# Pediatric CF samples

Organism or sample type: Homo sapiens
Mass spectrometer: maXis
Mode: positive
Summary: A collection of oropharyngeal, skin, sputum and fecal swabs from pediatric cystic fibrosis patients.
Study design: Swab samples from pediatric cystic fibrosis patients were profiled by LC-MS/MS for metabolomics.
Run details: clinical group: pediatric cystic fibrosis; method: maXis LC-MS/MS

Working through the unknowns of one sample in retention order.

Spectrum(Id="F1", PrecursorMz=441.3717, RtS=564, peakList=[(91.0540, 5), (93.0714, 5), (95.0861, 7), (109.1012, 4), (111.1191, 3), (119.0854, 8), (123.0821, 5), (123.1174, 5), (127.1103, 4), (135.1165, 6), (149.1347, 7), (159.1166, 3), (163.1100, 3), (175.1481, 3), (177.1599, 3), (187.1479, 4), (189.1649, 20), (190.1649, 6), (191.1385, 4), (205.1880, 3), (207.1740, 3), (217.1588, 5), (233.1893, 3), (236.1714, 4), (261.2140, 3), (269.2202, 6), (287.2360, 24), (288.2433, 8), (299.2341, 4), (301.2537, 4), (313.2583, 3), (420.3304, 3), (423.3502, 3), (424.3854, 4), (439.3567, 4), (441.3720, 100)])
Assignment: Ion formula C30H49O2+; adduct and structure open.

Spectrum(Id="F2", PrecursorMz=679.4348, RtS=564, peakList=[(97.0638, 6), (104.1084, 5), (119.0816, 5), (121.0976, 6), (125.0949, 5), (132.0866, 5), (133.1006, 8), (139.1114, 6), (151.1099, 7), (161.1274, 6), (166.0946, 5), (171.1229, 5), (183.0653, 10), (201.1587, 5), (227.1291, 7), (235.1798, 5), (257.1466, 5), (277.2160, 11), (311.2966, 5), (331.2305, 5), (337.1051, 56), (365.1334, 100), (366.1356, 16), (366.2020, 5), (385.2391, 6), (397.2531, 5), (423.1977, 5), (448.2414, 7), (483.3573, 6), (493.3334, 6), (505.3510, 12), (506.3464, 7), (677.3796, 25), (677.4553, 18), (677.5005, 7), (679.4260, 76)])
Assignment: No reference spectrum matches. No confident formula. Small ions: 171.1229 C7H15N4O+, 139.1114 C9H15O+, 133.1006 C10H13+.

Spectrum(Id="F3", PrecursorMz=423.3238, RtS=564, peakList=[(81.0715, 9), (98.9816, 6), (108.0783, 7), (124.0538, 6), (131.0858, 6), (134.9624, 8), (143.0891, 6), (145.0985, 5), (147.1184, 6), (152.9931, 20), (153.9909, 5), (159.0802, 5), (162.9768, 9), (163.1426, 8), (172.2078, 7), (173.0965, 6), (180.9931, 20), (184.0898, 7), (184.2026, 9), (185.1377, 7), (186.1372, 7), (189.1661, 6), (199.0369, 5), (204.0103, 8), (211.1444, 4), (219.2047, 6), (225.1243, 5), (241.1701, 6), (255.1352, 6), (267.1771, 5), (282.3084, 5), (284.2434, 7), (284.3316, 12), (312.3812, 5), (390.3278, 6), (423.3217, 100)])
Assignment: Tentative composition C27H44NaO2+. This ion alone may not settle the call.

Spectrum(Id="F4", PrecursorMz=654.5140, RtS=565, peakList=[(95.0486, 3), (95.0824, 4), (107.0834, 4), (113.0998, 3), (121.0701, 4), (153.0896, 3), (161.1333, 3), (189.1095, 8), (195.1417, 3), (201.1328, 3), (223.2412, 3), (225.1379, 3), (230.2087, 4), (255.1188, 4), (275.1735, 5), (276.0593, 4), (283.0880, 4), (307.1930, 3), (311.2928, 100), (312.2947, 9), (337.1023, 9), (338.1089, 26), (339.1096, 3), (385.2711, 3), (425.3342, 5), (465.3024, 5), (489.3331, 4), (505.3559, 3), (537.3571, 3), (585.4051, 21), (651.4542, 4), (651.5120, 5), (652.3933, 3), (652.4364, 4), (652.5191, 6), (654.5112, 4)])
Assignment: Tentative composition C34H72NO10+. Confidence 0.58.
Annotated peaks: 311.2928 = C20H39O2+ | 654.5112 = C34H72NO10+ precursor
Chance of each structure for C34H68O10 [M+NH4]+: CCCCCCCCCCCCCCCCCC(=O)OCCOCCOCCOCCOCCOCCOCCOCCO, p=0.38 | something else, p=0.62

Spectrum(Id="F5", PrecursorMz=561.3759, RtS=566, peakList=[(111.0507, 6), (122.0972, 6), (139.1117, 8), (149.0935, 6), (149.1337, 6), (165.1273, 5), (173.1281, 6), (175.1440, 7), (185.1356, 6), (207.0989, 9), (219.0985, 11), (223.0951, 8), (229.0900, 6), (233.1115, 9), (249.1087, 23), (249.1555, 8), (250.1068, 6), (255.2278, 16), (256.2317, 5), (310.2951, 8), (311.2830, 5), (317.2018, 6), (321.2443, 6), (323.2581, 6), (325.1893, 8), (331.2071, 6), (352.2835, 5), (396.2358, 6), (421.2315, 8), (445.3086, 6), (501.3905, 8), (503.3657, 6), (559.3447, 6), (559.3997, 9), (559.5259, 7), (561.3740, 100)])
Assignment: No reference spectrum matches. No confident formula. Small ions: 173.1281 C8H17N2O2+, 165.1273 C11H17O+, 139.1117 C9H15O+.

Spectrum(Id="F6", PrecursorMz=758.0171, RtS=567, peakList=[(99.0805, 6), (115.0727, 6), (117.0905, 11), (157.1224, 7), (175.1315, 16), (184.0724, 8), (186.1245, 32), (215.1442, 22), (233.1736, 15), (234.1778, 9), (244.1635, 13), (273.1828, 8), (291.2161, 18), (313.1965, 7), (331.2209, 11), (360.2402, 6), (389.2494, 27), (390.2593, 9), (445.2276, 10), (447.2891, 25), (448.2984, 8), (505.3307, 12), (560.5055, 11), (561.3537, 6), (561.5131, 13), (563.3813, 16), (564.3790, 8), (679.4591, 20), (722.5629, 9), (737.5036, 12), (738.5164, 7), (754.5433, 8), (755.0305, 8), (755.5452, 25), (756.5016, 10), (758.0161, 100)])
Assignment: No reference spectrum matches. No confident formula. Small ions: 157.1224 C9H17O2+, 99.0805 C6H11O+.

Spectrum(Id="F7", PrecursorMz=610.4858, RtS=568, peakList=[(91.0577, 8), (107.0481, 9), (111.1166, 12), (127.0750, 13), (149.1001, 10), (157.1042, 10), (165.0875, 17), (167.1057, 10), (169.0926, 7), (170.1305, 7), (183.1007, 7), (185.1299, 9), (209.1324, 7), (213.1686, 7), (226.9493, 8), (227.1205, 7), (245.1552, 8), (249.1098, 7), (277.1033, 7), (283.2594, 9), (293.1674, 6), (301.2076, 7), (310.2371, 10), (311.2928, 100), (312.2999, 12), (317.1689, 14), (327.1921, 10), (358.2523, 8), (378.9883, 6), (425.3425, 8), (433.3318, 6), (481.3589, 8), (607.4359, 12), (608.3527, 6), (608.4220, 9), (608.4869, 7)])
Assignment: Tentatively CCCCCCCCCCCCCCCCCC(=O)OCCOCCOCCOCCOCCOCCOCCO or a related isomer (C32H64O9, [M+NH4]+). Class: Fatty Acyls. This scan alone may not settle the call. Confidence 0.52.
Annotated peaks: 107.0481 = C7H7O+ | 111.1166 = C8H15+ | 127.0750 = C7H11O2+ | 167.1057 = C10H15O2+ | 183.1007 = C10H15O3+ | 209.1324 = C16H17+ | 310.2371 = C18H32NO3+ | 311.2928 = C20H39O2+
Chance of each structure for C32H64O9 [M+NH4]+: CCCCCCCCCCCCCCCCCC(=O)OCCOCCOCCOCCOCCOCCOCCO, p=0.52 | something else, p=0.48

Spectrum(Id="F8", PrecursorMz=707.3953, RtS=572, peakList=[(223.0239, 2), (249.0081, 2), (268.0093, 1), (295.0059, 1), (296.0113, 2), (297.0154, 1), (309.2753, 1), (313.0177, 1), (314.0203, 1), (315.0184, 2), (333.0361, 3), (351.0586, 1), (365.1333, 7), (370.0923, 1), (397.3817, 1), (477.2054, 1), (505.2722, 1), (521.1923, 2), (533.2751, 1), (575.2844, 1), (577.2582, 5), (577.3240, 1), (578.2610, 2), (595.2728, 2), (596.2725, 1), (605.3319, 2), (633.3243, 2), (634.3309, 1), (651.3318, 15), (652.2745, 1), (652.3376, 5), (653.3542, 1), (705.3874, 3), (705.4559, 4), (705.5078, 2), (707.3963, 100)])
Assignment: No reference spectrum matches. Ranked ion formulas (unconfirmed): C36H60NaO12+ 0.10. Mass differences fit C4H8 to 651.3318.

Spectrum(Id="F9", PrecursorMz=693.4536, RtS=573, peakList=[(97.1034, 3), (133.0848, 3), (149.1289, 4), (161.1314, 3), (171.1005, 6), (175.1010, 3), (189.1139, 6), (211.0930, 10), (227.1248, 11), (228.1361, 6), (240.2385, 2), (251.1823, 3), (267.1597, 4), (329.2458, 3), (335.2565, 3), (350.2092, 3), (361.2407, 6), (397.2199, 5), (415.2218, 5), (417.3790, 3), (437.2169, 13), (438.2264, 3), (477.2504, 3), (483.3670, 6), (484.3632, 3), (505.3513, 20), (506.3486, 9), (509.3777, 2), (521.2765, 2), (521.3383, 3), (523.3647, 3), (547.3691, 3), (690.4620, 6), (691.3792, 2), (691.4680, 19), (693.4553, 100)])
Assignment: Ion formula C37H66NaO10+; adduct and structure open. This scan alone may not settle the call.

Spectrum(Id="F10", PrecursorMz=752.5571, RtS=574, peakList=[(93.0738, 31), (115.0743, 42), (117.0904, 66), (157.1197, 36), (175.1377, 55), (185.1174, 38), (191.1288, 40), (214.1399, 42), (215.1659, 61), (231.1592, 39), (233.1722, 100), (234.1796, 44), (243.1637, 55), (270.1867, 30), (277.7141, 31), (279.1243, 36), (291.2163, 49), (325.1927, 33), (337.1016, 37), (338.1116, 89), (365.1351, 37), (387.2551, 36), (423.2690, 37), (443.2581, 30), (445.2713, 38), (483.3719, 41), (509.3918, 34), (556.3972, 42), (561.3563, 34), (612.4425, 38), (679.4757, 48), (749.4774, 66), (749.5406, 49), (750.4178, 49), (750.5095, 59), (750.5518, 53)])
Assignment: Tentative composition C43H79NO7P+. This scan alone may not settle the call.

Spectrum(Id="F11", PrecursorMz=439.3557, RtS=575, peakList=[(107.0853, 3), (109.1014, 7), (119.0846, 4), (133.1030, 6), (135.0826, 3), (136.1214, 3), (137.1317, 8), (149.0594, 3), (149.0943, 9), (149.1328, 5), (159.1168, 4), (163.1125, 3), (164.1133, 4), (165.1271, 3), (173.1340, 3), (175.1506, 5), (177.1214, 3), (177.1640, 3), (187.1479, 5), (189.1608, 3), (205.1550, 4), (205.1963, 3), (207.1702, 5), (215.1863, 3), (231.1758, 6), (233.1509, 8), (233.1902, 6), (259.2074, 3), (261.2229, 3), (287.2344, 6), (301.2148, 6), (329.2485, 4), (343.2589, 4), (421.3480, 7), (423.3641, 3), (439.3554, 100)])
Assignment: Ion formula C30H47O2+; adduct and structure open.

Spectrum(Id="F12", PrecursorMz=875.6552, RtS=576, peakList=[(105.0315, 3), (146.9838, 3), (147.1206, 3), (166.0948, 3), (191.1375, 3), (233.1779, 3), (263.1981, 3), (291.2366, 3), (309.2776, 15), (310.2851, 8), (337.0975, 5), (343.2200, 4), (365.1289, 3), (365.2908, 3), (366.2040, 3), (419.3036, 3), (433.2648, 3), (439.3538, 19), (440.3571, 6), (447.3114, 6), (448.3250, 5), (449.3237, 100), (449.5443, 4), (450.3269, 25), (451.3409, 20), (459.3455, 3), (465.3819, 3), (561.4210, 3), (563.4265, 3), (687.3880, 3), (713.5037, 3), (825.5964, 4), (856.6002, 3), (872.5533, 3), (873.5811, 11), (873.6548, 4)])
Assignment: Tentative composition C50H92NaO10+.
Annotated peaks: 309.2776 = C20H37O2+ | 447.3114 = C27H43O5+ | 451.3409 = C27H47O5+

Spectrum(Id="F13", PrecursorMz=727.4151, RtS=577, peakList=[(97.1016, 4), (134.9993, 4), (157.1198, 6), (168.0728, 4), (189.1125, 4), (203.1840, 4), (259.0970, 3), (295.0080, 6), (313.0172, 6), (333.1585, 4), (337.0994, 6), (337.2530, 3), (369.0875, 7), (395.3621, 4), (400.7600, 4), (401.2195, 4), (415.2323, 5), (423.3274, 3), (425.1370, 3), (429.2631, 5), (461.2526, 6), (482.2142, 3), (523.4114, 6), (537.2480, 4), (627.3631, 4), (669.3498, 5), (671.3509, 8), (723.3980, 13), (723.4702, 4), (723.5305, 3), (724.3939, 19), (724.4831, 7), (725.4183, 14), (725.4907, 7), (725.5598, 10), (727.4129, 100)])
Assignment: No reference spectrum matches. No confident formula. Mass differences fit C4H8 to 671.3509. Small ions: 97.1016 C7H13+.

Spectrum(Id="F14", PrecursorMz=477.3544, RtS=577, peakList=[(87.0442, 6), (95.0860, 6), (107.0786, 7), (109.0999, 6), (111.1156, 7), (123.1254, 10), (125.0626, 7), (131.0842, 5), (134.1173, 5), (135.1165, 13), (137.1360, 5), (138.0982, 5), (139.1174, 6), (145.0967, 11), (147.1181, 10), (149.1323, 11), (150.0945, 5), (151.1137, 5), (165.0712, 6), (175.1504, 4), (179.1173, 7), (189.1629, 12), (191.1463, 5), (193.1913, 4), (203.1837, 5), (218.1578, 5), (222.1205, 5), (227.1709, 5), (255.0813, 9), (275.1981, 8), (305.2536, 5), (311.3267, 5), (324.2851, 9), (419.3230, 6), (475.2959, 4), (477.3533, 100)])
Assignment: Tentative composition C29H49O5+. This scan alone may not settle the call.

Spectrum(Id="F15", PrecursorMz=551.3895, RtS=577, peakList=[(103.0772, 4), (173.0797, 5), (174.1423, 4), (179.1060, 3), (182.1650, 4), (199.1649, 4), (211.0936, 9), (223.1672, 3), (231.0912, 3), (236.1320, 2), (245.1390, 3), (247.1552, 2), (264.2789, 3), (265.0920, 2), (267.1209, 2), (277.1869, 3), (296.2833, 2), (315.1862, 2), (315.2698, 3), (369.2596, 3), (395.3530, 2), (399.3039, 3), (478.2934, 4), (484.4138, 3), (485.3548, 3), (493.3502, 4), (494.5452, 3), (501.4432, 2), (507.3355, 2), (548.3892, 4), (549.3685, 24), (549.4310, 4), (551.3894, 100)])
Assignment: Tentative composition C30H56NaO7+. This ion alone may not settle the call.
